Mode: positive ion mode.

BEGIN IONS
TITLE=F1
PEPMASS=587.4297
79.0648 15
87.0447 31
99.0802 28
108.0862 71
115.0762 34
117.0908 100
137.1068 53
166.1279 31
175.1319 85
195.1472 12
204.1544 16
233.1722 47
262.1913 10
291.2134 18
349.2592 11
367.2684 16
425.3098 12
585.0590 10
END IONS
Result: Fragments with one fitting formula: 137.1068 C8H13N2+, 117.0908 C6H13O2+, 99.0802 C6H11O+. RT 9.0 min.

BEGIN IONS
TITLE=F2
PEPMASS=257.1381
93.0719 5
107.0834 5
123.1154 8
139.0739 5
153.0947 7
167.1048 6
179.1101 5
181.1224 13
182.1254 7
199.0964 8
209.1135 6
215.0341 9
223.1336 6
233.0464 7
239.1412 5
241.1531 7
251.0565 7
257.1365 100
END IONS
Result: No confident match or formula. RT 2.5 min.

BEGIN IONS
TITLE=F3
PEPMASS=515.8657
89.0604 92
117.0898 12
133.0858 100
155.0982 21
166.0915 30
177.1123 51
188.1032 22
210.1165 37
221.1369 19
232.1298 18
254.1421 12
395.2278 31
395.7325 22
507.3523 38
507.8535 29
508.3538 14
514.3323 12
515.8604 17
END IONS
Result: Fragments with one fitting formula: 133.0858 C6H13O3+. Commonly read as 133.0858 (polyethylene glycol unit), though other structures fit. RT 7.5 min.

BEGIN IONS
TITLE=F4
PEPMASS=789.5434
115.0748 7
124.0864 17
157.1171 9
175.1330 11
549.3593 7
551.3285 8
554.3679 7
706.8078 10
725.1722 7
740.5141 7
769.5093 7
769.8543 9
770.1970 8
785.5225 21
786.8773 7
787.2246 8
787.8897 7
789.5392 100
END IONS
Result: Fragments with one fitting formula: 124.0864 C6H10N3+. RT 10.1 min.
